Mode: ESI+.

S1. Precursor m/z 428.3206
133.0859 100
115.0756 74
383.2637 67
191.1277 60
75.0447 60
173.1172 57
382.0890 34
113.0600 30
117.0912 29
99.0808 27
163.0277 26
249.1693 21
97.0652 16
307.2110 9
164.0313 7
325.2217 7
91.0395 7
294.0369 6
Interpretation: Formula candidates: C24H46NO3S+ (72% of fragment height). Precursor loses C2H7N to 383.2637. By mass alone: 91.0395 C3H7O3+, 75.0447 C3H7O2+. Elutes at 3.9 min.

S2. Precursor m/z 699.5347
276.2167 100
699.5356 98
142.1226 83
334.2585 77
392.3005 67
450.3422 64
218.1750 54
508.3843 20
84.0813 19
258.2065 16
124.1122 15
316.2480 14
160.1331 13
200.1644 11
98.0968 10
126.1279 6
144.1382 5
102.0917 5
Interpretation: By mass alone: 126.1279 C8H16N+, 124.1122 C8H14N+, 98.0968 C6H12N+, 84.0813 C5H10N+. Possible markers: 84.0813 (lysine or pipecolate immonium). Elutes at 3.9 min.

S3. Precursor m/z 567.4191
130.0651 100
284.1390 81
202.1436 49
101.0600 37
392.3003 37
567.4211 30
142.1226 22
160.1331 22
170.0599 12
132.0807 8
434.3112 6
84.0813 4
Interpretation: By mass alone: 132.0807 C9H10N+, 130.0651 C9H8N+. Possible markers: 130.0651 (indole methylene). Elutes at 4.0 min.

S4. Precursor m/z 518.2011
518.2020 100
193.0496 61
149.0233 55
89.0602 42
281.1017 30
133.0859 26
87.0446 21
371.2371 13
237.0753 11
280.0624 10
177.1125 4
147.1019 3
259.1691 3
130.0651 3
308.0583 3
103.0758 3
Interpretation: By mass alone: 89.0602 C4H9O2+, 87.0446 C4H7O2+. Possible markers: 89.0602 (polyethylene glycol unit). Elutes at 4.0 min.

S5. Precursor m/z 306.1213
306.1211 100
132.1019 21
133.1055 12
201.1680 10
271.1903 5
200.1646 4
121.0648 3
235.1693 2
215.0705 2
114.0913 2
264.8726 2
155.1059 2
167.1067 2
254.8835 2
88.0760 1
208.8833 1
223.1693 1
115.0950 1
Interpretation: Composition C16H17N3NaO2+; not identified further. This ion alone may not settle the call. Elutes at 4.0 min.

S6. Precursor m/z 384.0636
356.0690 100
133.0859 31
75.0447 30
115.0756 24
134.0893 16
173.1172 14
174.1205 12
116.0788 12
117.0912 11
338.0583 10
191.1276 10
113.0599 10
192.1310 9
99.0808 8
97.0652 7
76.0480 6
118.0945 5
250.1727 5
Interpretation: Precursor loses CO to 356.0690. By mass alone: 75.0447 C3H7O2+. Elutes at 4.0 min.

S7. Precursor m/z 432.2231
149.0233 100 C8H5O3+
133.0859 79 C6H13O3+
89.0602 66 C4H9O2+
281.1017 44
237.0756 19 C12H13O5+
193.0497 15 C10H9O4+
249.1022 9
98.9846 8
137.0459 6
266.1292 6
369.1541 5 C18H25O8+
387.1649 5 C18H27O9+
107.0493 4 C7H7O+
Interpretation: C20H34NO9+; most likely C20H30O9 as [M+NH4]+. No structure assigned. Elutes at 4.0 min.
Candidates for C20H30O9 [M+NH4]+, with the chance of each: CCOCCOCCOC(=O)c1ccccc1C(=O)OCCOCCOCCO (in silico): 12%; CCC(CO)(CO)COC(=O)c1ccccc1C(=O)OCCOCCOCCO: 10%; something else: 78%

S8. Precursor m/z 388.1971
149.0233 100 C8H5O3+
89.0602 35 C4H9O2+
237.0757 25
86.0970 4
133.0859 4 C6H13O3+
259.1659 4
Interpretation: C18H30NO8+; most likely C18H26O8 as [M+NH4]+. No structure assigned. Elutes at 4.0 min.

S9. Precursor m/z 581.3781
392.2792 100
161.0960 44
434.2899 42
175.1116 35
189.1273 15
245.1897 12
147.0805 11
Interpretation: Formula candidates: C31H53N2O8+ (100% of fragment height). Elutes at 4.1 min.

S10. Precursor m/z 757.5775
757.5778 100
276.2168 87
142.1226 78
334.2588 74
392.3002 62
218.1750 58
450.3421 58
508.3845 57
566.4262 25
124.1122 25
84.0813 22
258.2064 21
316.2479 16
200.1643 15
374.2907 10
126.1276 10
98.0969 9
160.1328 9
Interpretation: By mass alone: 126.1276 C8H16N+, 124.1122 C8H14N+, 98.0969 C6H12N+, 84.0813 C5H10N+. Possible markers: 84.0813 (lysine or pipecolate immonium). Elutes at 4.1 min.

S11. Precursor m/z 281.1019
281.1020 100 C14H17O6+ precursor
193.0496 45 C10H9O4+
149.0233 42 C8H5O3+
255.0864 13 C12H15O6+
237.0747 7 C12H13O5+
110.0603 5
166.0863 3
263.1752 3
105.0338 3 C7H5O+
239.9712 3
146.0598 3
123.0682 3
151.0855 2
89.0602 2 C4H9O2+
138.0918 2
Interpretation: C14H17O6+; most likely C14H16O6 as [M+H]+. No structure assigned. Elutes at 4.1 min.
Candidates for C14H16O6 [M+H]+, with the chance of each: O=C1OCCOCCOCCOC(=O)c2cccc1c2: 14%; O=C1OCCOCCOCCOC(=O)c2ccc1cc2: 6%; something else: 80%

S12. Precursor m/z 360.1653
281.1018 100 C14H17O6+
149.0233 97 C8H5O3+
89.0602 26 C4H9O2+
255.0861 23 C12H15O6+
237.0755 22
193.0496 19 C10H9O4+
Interpretation: Tentatively bis[2-(2-hydroxyethoxy)ethyl] benzene-1,3-dicarboxylate, O=C(OCCOCCO)c1cccc(C(=O)OCCOCCO)c1 or a related isomer (C16H22O8, [M+NH4]+). Likely class: Benzene and substituted derivatives. Elutes at 4.2 min.
Candidates for C16H22O8 [M+NH4]+, with the chance of each: bis[2-(2-hydroxyethoxy)ethyl] benzene-1,4-dicarboxylate, O=C(OCCOCCO)c1ccc(C(=O)OCCOCCO)cc1: 30%; bis[2-(2-hydroxyethoxy)ethyl] benzene-1,3-dicarboxylate, O=C(OCCOCCO)c1cccc(C(=O)OCCOCCO)c1: 28%; bis[2-(2-hydroxyethoxy)ethyl] benzene-1,2-dicarboxylate, O=C(OCCOCCO)c1ccccc1C(=O)OCCOCCO: 4%; something else: 38%

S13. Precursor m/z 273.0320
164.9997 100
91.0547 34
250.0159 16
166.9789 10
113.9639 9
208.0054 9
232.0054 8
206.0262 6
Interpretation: Reads as iron adduct ion (FeC12H13N2O2+). Elutes at 4.2 min.

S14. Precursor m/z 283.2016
165.0908 100 C10H13O2+
238.1435 53 C13H20NO3+
182.1174 28 C10H16NO2+
221.1169 7
Interpretation: C15H27N2O3+; most likely C15H23NO3 as [M+NH4]+. No structure assigned. Likely class: Benzene and substituted derivatives. Elutes at 4.2 min.
Candidates for C15H23NO3 [M+NH4]+, with the chance of each: N-[2-(3,4-dimethoxyphenyl)ethyl]pentanamide, CCCCC(=O)NCCc1ccc(OC)c(OC)c1: 34%; N-[2-(3,4-dimethoxyphenyl)ethyl]-3-methylbutanamide, COc1ccc(CCNC(=O)CC(C)C)cc1OC: 6%; something else: 60%

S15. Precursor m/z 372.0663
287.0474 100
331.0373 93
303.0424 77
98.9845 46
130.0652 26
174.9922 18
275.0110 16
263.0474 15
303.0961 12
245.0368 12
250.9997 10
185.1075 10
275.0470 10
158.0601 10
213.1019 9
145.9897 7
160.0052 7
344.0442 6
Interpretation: Reads as metal adduct ion. Elutes at 4.2 min.

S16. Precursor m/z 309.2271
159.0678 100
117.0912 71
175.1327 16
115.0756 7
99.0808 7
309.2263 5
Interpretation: C15H33O6+; most likely C15H32O6 as [M+H]+. No structure assigned. Elutes at 4.2 min.

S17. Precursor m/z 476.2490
149.0233 100 C8H5O3+
89.0602 74 C4H9O2+
325.1279 43
133.0858 27 C6H13O3+
177.1123 24 C8H17O4+
237.0754 18 C12H13O5+
281.1020 11
476.2556 9
193.0494 8 C10H9O4+
371.2364 5
195.1227 4 C8H19O5+
Interpretation: C22H38NO10+; most likely C22H34O10 as [M+NH4]+. No structure assigned. Elutes at 4.2 min.
Candidates for C22H34O10 [M+NH4]+, with the chance of each: CCOCCOCCOCCOC(=O)c1ccccc1C(=O)OCCOCCOCCO (in silico): 7%; CCOCCOCCOC(=O)c1ccccc1C(=O)OCCOCCOCCOCCO (in silico): 5%; something else: 88%

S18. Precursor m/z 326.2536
117.0912 100 C6H13O2+
309.2269 48 C15H33O6+
175.1328 35 C9H19O3+
115.0755 10 C6H11O2+
233.1746 10 C12H25O4+
99.0808 6 C6H11O+
Interpretation: Tentatively PPG (5), CC(O)COC(C)COC(C)COC(C)COC(C)CO or a related isomer (C15H32O6, [M+NH4]+). Likely class: Organooxygen compounds. Elutes at 4.3 min.
Candidates for C15H32O6 [M+NH4]+, with the chance of each: PPG (5), CC(O)COC(C)COC(C)COC(C)COC(C)CO: 33%; OCCCOCCCOCCCOCCCOCCCO: 22%; CC(O)COCC(C)OCC(C)OCC(C)OCC(C)O (in silico): 6%; CC(O)COC(C)COCC(C)OCC(C)OCC(C)O: 4%; CC(O)COCC(C)OC(C)COCC(C)OC(C)CO: 3%; something else: 32%

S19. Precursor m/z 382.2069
87.0446 100 C4H7O2+
217.1069 92 C10H17O5+
155.0702 45 C8H11O3+
173.0808 38 C8H13O4+
111.0443 19 C6H7O2+
261.1331 12 C12H21O6+
149.0809 11 C6H13O4+
303.1435 8 C14H23O7+
199.0964 5 C10H15O4+
129.0546 4 C6H9O3+
Interpretation: C16H32NO9+; most likely C16H28O9 as [M+NH4]+. No structure assigned. Elutes at 4.3 min.

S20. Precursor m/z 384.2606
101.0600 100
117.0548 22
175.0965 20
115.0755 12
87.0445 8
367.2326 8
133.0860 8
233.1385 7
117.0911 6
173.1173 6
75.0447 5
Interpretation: By mass alone: 117.0548 C5H9O3+, 87.0445 C4H7O2+. Elutes at 4.3 min.

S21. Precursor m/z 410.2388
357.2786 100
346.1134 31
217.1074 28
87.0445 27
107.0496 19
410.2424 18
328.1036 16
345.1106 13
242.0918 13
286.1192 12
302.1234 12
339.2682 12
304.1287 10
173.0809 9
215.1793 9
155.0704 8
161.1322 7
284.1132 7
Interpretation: By mass alone: 161.1322 C12H17+, 87.0445 C4H7O2+. Elutes at 4.3 min.

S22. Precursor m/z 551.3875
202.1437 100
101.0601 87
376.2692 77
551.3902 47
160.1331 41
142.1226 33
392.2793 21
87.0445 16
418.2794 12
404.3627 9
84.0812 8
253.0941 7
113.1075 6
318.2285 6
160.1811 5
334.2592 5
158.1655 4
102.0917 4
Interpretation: By mass alone: 160.1811 C8H22N3+, 113.1075 C6H13N2+, 87.0445 C4H7O2+, 84.0812 C5H10N+. Elutes at 4.3 min.

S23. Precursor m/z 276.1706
114.0551 100 C5H8NO2+
231.1125 50 C13H15N2O2+
175.0864 43 C10H11N2O+
86.0605 24 C4H8NO+
118.0652 13 C8H8N+
158.0599 12 C10H8NO+
130.0650 10 C9H8N+
157.0759 10 C10H9N2+
213.1019 7 C13H13N2O+
87.0445 6 C4H7O2+
185.1070 4 C12H13N2+
Interpretation: Ion formula probably C15H22N3O2+. Elutes at 4.3 min.

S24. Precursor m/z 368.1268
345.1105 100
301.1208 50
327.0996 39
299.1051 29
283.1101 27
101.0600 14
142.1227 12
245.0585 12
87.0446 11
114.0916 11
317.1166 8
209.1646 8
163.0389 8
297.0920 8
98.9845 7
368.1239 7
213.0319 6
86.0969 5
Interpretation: By mass alone: 87.0446 C4H7O2+, 86.0969 C5H12N+. Elutes at 4.3 min.

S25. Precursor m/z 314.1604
163.0389 100 C9H7O3+
206.0108 41
241.0859 25
149.0233 23 C8H5O3+
164.9996 22
229.0263 15
272.9817 14
130.0654 14
91.0546 11 C7H7+
235.8701 11
213.0907 10 C14H13O2+
263.8654 10
250.0128 10
290.9124 8
258.1128 8
237.0765 6 C12H13O5+
267.8978 6
248.9009 6
Interpretation: C15H24NO6+; most likely C15H20O6 as [M+NH4]+. No structure assigned. Elutes at 4.3 min.

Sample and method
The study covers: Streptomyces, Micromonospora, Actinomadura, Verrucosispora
Instrument: Q Exactive
Preparation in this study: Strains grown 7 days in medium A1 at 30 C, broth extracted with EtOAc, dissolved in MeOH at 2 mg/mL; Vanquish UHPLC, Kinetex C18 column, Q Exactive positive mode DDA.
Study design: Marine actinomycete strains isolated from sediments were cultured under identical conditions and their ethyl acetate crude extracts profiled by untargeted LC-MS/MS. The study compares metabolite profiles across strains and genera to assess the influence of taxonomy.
This injection: medium: medium A1; method: Q Exactive, C18, positive mode; extract: ethyl acetate; strain: PTE-003; time: 7 days; material: bacterial culture crude extract
Title: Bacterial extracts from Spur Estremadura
